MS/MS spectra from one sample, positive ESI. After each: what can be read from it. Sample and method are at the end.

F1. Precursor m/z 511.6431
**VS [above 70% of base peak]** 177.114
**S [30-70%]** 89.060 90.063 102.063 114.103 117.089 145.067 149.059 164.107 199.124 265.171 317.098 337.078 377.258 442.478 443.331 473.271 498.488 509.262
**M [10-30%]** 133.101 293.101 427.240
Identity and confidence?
By mass alone: 133.101 C10H13+, 89.060 C4H9O2+. Often a marker: 89.060 (polyethylene glycol unit); isomers are possible. RT 3.9 min.

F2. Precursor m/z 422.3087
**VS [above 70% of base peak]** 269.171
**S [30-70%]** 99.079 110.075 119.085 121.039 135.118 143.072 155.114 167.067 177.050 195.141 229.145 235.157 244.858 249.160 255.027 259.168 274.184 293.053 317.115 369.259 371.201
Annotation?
By mass alone: 135.118 C10H15+, 119.085 C9H11+. RT 4.1 min.

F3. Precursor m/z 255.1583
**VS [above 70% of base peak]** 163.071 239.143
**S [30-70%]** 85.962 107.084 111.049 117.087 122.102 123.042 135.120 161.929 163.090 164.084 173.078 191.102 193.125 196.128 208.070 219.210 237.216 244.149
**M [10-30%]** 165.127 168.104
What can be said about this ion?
Tentative composition C14H23O4+. The call may need more than this one scan. Much of the strong signal is not assigned to this ion. RT 4.3 min.

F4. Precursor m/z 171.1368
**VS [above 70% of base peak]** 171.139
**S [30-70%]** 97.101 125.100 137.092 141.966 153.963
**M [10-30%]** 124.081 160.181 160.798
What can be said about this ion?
The ion is C10H19O2+. This scan alone may not settle the call. Much of the strong signal is not assigned to this ion. RT 4.4 min.

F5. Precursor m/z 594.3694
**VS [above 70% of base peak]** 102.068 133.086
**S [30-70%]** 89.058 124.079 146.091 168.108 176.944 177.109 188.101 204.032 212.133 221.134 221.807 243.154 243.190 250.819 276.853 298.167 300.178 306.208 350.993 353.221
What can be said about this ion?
By mass alone: 146.091 C5H12N3O2+, 89.058 C4H9O2+. Often a marker: 89.058 (polyethylene glycol unit); isomers are possible. RT 4.5 min.

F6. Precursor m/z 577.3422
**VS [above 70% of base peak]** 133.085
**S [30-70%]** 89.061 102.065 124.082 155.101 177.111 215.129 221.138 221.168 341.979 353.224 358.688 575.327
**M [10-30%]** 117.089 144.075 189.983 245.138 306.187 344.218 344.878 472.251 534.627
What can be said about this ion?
By mass alone: 102.065 C3H8N3O+, 89.061 C4H9O2+. Often a marker: 89.061 (polyethylene glycol unit); isomers are possible. RT 4.6 min.

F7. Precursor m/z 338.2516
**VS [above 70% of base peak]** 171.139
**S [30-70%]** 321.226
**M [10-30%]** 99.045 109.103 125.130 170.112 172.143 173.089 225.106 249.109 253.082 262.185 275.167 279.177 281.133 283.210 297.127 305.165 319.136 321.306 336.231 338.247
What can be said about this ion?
Tentative composition C16H36NO6+. This scan alone may not settle the call. Much of the strong signal is not assigned to this ion. RT 4.8 min.

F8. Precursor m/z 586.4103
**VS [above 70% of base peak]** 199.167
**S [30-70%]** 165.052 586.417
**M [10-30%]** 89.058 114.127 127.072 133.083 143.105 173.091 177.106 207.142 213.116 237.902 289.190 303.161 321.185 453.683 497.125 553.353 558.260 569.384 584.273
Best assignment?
Losses from the precursor: NH3 to 569.384. By mass alone: 114.127 C7H16N+. RT 5.8 min.

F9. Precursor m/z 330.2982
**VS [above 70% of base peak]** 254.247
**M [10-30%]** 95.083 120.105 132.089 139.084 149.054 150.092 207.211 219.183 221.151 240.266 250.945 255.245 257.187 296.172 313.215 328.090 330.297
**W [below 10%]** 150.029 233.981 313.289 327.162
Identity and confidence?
Formula candidates: C19H40NO3+ (score 0.11, explains 27%). RT 6.5 min.

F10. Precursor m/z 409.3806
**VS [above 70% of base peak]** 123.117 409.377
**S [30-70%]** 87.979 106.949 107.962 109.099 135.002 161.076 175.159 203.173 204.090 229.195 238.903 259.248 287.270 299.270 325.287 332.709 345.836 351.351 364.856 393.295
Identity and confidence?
By mass alone: 123.117 C9H15+. Formula candidates: C25H49N2O2+ (score 0.09, explains 37%). RT 9.6 min.

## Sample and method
Organism: Homo sapiens
Acquired on: maXis
Study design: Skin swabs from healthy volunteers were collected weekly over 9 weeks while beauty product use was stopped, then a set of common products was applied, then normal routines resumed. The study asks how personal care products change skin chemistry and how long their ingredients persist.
Time: week 8
Method: C18 positive ESI, maXis Q-TOF
Clinical group: healthy
Treatment: personal products resumed
Material: skin swab, Arm
Study: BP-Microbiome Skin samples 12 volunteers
